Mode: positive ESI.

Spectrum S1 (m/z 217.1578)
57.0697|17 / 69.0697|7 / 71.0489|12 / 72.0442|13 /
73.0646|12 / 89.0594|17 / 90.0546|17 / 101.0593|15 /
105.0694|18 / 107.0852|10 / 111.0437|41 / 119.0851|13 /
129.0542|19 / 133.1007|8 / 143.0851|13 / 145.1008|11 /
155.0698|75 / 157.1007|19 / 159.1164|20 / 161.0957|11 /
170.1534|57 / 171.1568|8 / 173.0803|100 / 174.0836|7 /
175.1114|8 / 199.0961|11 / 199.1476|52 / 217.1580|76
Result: Best ion formula, uncertain: C15H21O+. RT = 30.9 min

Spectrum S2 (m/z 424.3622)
57.0697|29 (C4H9+) / 59.0490|36 (C3H7O+) / 69.0696|45 (C5H9+) / 71.0853|28 (C5H11+) /
81.0696|49 (C6H9+) / 85.1008|20 (C6H13+) / 87.0436|28 (C4H7O2+) / 89.0593|100 /
93.0697|23 (C7H9+) / 95.0852|36 (C7H11+) / 99.0801|13 (C6H11O+) / 101.0595|27 (C5H9O2+) /
105.0695|26 (C8H9+) / 107.0851|27 (C8H11+) / 109.1008|40 (C8H13+) / 119.0849|35 (C9H11+) /
121.1007|26 (C9H13+) / 123.1166|17 (C9H15+) / 133.0855|63 / 133.1008|16 /
135.1162|16 (C10H15+) / 147.1163|19 (C11H15+) / 149.1321|17 (C11H17+) / 159.1165|17 (C12H15+) /
203.1786|14 (C15H23+) / 239.1484|17 (C10H23O6+ (C12H27N lost)) / 380.2101|51 / 424.3631|14 (C22H50NO6+ (precursor))
Result: [M+NH4]+ of C22H46O6; a weak lead is Laureth-5, CCCCCCCCCCCCOCCOCCOCCOCCOCCO or something close to it. A better scan would help confirm this. RT = 30.9 min.
Structure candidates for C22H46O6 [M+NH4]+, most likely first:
- Laureth-5, CCCCCCCCCCCCOCCOCCOCCOCCOCCO (0.38)
- something else (0.62)

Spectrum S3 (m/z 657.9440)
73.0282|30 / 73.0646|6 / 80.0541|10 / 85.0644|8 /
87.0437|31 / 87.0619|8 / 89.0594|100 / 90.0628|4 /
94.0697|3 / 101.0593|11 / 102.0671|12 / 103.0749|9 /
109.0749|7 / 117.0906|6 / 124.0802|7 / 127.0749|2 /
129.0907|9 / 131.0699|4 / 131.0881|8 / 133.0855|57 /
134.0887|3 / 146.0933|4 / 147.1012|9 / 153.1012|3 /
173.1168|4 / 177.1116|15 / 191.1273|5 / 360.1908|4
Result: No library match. No confident formula. By mass alone: 147.1012 C7H15O3+, 129.0907 C7H13O2+, 117.0906 C6H13O2+, 103.0749 C5H11O2+, 101.0593 C5H9O2+, 89.0594 C4H9O2+, 87.0437 C4H7O2+, 85.0644 C5H9O+, 73.0646 C4H9O+, 73.0282 C3H5O2+. Often a marker: 89.0594 (polyethylene glycol unit); isomers are possible. RT = 30.9 min

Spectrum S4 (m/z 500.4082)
59.0490|46 (C3H7O+) / 69.0697|23 (C5H9+) / 73.0282|48 (C3H5O2+) / 80.0542|13 /
81.0696|23 (C6H9+) / 85.0646|11 (C5H9O+) / 87.0438|25 (C4H7O2+) / 87.0619|10 /
89.0594|100 / 93.0695|14 (C7H9+) / 95.0852|20 (C7H11+) / 102.0670|15 /
103.0748|10 (C5H11O2+) / 107.0852|16 (C8H11+) / 109.1008|25 (C8H13+) / 119.0851|15 (C9H11+) /
121.1007|12 (C9H13+) / 123.1163|12 (C9H15+) / 124.0802|11 / 127.1113|11 (C8H15O+) /
133.0855|53 / 133.1006|12 / 149.1319|11 (C11H17+) / 161.1322|10 (C12H17+) /
177.1117|11 / 203.1786|14 (C15H23+) / 299.0605|10 / 323.1666|10
Result: Ion C32H54NO3+, likely [M+NH4]+ of C32H50O3; structure open. RT = 30.9 min

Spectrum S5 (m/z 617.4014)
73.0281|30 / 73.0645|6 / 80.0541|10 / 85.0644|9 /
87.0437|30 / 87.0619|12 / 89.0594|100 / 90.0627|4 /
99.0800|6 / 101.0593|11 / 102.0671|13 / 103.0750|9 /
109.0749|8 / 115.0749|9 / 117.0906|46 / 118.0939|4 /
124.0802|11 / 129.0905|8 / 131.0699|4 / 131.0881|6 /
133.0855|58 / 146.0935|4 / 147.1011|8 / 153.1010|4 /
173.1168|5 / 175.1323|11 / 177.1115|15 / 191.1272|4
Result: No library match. Formula candidates: C36H57O8+ (score 0.24, explains 81%). By mass alone: 147.1011 C7H15O3+, 129.0905 C7H13O2+, 117.0906 C6H13O2+, 115.0749 C6H11O2+, 103.0750 C5H11O2+, 101.0593 C5H9O2+, 99.0800 C6H11O+, 89.0594 C4H9O2+, 87.0437 C4H7O2+, 85.0644 C5H9O+, 73.0645 C4H9O+, 73.0281 C3H5O2+. Often a marker: 89.0594 (polyethylene glycol unit); isomers are possible. RT = 30.9 min

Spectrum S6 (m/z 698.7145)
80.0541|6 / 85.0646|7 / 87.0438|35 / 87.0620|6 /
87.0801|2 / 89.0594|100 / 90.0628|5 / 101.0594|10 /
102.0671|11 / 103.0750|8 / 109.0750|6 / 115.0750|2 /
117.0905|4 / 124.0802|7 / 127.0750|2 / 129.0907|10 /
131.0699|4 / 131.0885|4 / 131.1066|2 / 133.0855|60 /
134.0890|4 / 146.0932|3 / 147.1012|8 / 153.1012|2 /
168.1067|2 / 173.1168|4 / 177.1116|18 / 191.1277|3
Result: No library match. No confident formula. By mass alone: 147.1012 C7H15O3+, 129.0907 C7H13O2+, 103.0750 C5H11O2+, 101.0594 C5H9O2+, 89.0594 C4H9O2+, 87.0438 C4H7O2+, 85.0646 C5H9O+. Often a marker: 89.0594 (polyethylene glycol unit); isomers are possible. RT = 30.8 min

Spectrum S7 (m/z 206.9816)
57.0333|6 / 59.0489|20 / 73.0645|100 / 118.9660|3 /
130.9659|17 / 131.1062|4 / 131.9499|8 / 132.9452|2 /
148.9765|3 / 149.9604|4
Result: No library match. No confident formula. RT = 30.9 min

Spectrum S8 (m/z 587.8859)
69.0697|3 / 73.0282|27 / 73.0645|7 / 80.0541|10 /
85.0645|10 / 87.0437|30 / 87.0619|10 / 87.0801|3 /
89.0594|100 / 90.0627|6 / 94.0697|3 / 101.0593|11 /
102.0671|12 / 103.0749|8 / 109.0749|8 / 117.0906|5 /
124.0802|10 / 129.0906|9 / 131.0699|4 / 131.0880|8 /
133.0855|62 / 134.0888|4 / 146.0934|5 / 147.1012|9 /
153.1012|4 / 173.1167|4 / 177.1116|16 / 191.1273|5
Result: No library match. No confident formula. By mass alone: 147.1012 C7H15O3+, 129.0906 C7H13O2+, 117.0906 C6H13O2+, 103.0749 C5H11O2+, 101.0593 C5H9O2+, 89.0594 C4H9O2+, 87.0437 C4H7O2+, 85.0645 C5H9O+, 73.0645 C4H9O+, 73.0282 C3H5O2+. Often a marker: 89.0594 (polyethylene glycol unit); isomers are possible. RT = 30.8 min

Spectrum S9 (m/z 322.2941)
55.0541|5 (C4H7+) / 57.0697|56 (C4H9+) / 59.0490|20 (C3H7O+) / 69.0698|5 (C5H9+) /
71.0853|50 (C5H11+) / 73.0281|28 (C3H5O2+) / 73.0645|5 (C4H9O+) / 81.0695|6 (C6H9+) /
85.1009|39 (C6H13+) / 87.0438|17 (C4H7O2+) / 89.0594|100 / 90.0628|6 /
99.1165|11 (C7H15+) / 101.0593|18 (C5H9O2+) / 107.0699|6 (C4H11O3+) / 109.1007|4 (C8H13+) /
115.0750|8 (C6H11O2+) / 133.0854|34 / 151.0960|88 (C6H15O4+ (C11H25N lost)) / 152.0994|5 /
163.1114|6 / 171.1376|32 (C10H19O2+ (C7H21NO2 lost)) / 172.1406|8 / 199.1686|39 /
200.1724|5 / 252.8725|8 / 299.0591|5 / 305.2683|12 (C17H37O4+ (NH3 lost))
Result: [M+NH4]+ of C17H36O4; a weak lead is 2-[2-(2-undecoxyethoxy)ethoxy]ethanol, CCCCCCCCCCCOCCOCCOCCO or something close to it. Likely class: Organooxygen compounds. RT = 30.9 min.
Structure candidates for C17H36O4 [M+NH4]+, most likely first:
- 2-[2-(2-undecoxyethoxy)ethoxy]ethanol, CCCCCCCCCCCOCCOCCOCCO (0.22)
- something else (0.78)

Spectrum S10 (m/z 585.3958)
69.0696|4 (C5H9+) / 73.0282|30 (C3H5O2+) / 73.0645|6 (C4H9O+) / 80.0541|10 /
81.0696|4 (C6H9+) / 85.0645|11 (C5H9O+) / 87.0437|34 (C4H7O2+) / 87.0619|11 /
87.0802|4 (C5H11O+) / 89.0594|100 (C4H9O2+) / 90.0627|5 / 99.0801|13 (C6H11O+) /
101.0593|10 (C5H9O2+) / 102.0671|12 / 103.0750|8 (C5H11O2+) / 109.0749|8 /
115.0750|5 (C6H11O2+) / 117.0906|12 (C6H13O2+) / 124.0802|12 / 129.0906|11 (C7H13O2+) /
131.0882|8 / 133.0855|59 / 143.1063|7 (C8H15O2+) / 146.0933|6 /
147.1012|9 (C7H15O3+) / 157.1219|6 (C9H17O2+) / 177.1116|16 (C8H17O4+) / 191.1270|5 (C9H19O4+)
Result: Best ion formula, uncertain: C30H58NaO9+. This spectrum alone may not be enough to confirm it. RT = 30.9 min.
Structure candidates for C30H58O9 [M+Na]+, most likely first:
- CCCCCCCCCCCCCCCCCC(=O)OCCOCCOCCOCCOCCOCC(=O)O (0.35)
- something else (0.65)

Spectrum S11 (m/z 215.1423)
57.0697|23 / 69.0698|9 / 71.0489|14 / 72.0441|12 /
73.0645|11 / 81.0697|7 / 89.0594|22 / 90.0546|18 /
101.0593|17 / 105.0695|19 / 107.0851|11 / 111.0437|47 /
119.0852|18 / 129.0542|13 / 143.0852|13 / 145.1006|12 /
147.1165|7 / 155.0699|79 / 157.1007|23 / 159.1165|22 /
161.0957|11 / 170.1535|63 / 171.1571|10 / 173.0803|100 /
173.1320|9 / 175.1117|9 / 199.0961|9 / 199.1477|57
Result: Best ion formula, uncertain: C15H19O+. This spectrum alone may not be enough to confirm it. Much of the strong signal is not assigned to this ion. RT = 30.9 min

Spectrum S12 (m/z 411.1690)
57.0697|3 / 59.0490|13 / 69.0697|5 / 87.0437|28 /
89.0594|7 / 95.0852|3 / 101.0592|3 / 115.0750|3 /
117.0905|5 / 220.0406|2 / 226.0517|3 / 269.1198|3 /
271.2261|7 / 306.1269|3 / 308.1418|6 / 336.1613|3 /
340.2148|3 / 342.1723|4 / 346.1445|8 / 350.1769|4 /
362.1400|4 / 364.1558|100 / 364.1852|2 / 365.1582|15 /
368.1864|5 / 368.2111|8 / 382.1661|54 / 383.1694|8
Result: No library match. Formula candidates: C26H23N2O3+ (score 0.55, explains 75%). If right, neutral C26H22N2O3, [M+H]+. Under C26H23N2O3+: assigned ions: 308.1418 C23H18N+, 117.0905 C6H13O2+, 87.0437 C4H7O2+, 69.0697 C5H9+, 59.0490 C3H7O+. RT = 30.9 min

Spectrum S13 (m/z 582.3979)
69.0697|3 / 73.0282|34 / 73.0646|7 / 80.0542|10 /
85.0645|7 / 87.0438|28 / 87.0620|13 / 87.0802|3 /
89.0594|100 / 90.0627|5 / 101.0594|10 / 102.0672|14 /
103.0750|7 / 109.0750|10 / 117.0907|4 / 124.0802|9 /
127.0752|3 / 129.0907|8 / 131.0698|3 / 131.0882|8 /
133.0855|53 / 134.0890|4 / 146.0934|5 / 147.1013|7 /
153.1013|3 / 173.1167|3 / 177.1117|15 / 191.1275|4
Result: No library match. Formula candidates: C32H56NO8+ (score 0.51, explains 76%). Under C32H56NO8+: fragment formulas: 191.1275 C9H19O4+, 147.1013 C7H15O3+, 129.0907 C7H13O2+, 103.0750 C5H11O2+, 101.0594 C5H9O2+, 87.0438 C4H7O2+, 85.0645 C5H9O+, 73.0646 C4H9O+, 73.0282 C3H5O2+. RT = 30.8 min

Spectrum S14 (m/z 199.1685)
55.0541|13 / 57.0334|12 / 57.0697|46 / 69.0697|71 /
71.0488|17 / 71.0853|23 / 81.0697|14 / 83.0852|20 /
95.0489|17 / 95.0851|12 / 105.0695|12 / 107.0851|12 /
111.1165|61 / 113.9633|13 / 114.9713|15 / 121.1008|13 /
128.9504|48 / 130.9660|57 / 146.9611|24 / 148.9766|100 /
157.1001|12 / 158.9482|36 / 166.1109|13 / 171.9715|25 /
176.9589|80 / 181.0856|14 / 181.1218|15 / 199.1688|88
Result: Ion C12H23O2+, likely [M+H]+ of C12H22O2; structure open. RT = 30.8 min

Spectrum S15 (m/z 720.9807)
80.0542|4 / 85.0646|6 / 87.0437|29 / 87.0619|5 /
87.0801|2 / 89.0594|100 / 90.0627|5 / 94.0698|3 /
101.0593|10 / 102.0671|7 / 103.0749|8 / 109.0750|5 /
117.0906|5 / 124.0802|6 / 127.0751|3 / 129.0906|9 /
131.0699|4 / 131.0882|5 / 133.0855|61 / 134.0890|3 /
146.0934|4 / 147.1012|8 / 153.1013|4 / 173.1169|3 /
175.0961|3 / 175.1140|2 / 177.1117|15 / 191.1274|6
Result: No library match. No confident formula. By mass alone: 147.1012 C7H15O3+, 129.0906 C7H13O2+, 103.0749 C5H11O2+, 101.0593 C5H9O2+, 89.0594 C4H9O2+, 87.0437 C4H7O2+, 85.0646 C5H9O+. Often a marker: 89.0594 (polyethylene glycol unit); isomers are possible. RT = 30.9 min

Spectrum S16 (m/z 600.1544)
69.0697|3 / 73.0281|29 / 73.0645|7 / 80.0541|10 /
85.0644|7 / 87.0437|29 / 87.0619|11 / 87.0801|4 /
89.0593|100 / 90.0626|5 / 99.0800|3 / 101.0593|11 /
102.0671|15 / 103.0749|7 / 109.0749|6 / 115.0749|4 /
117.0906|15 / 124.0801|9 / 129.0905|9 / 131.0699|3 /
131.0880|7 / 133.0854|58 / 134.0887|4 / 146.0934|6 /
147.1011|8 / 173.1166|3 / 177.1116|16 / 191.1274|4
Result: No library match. Formula candidates: C25H30NO16+ (score 0.77, explains 78%). If right, neutral C25H26O16, [M+NH4]+. Under C25H30NO16+: fragment formulas: 191.1274 C9H19O4+, 177.1116 C8H17O4+, 147.1011 C7H15O3+, 129.0905 C7H13O2+, 117.0906 C6H13O2+, 115.0749 C6H11O2+, 103.0749 C5H11O2+, 101.0593 C5H9O2+, 89.0593 C4H9O2+, 87.0437 C4H7O2+, 85.0644 C5H9O+, 73.0645 C4H9O+, 73.0281 C3H5O2+. RT = 30.8 min

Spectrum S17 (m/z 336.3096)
57.0697|26 (C4H9+) / 59.0490|16 (C3H7O+) / 71.0853|25 (C5H11+) / 73.0646|3 /
85.1009|21 (C6H13+) / 87.0437|35 (C4H7O2+) / 89.0594|100 / 90.0627|3 /
97.1009|2 / 99.1164|4 (C7H15+) / 107.0698|7 (C4H11O3+) / 133.0855|27 /
151.0960|52 (C6H15O4+ (C12H27N lost)) / 319.2830|4 (C18H39O4+ (NH3 lost))
Result: [M+NH4]+ of C18H38O4; a weak lead is Triethylene Glycol Monododecyl Ether, CCCCCCCCCCCCOCCOCCOCCO or something close to it. Likely class: Organooxygen compounds. RT = 30.8 min.
Structure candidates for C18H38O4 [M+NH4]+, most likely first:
- Triethylene Glycol Monododecyl Ether, CCCCCCCCCCCCOCCOCCOCCO (0.50)
- something else (0.50)

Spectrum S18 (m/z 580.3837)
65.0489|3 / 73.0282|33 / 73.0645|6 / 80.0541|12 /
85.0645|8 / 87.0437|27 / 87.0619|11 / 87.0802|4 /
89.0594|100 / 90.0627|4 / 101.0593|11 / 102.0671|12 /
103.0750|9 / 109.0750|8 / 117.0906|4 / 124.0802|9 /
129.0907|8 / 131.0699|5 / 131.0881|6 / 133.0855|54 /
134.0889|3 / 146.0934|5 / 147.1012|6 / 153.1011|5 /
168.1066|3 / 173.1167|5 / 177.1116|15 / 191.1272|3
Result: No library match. No confident formula. By mass alone: 147.1012 C7H15O3+, 129.0907 C7H13O2+, 103.0750 C5H11O2+, 101.0593 C5H9O2+, 89.0594 C4H9O2+, 87.0437 C4H7O2+, 85.0645 C5H9O+, 73.0645 C4H9O+, 73.0282 C3H5O2+. Often a marker: 89.0594 (polyethylene glycol unit); isomers are possible. RT = 30.9 min

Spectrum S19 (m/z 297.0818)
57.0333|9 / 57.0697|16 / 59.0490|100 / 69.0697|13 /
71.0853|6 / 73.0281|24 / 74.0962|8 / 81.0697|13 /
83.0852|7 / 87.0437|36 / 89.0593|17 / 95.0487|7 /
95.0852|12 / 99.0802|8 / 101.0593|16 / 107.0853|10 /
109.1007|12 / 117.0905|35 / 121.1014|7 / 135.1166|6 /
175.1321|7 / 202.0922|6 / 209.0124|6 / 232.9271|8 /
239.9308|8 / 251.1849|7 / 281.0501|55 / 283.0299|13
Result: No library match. No confident formula. By mass alone: 101.0593 C5H9O2+, 95.0852 C7H11+, 95.0487 C6H7O+, 89.0593 C4H9O2+, 87.0437 C4H7O2+, 83.0852 C6H11+, 81.0697 C6H9+, 74.0962 C4H12N+, 73.0281 C3H5O2+, 71.0853 C5H11+, 69.0697 C5H9+, 59.0490 C3H7O+, 57.0697 C4H9+, 57.0333 C3H5O+. Often a marker: 89.0593 (polyethylene glycol unit); isomers are possible. RT = 30.9 min

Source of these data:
Source: Archangium primigenium
Acquired on: Orbitrap Fusion
This injection: method: Orbitrap Fusion
Study: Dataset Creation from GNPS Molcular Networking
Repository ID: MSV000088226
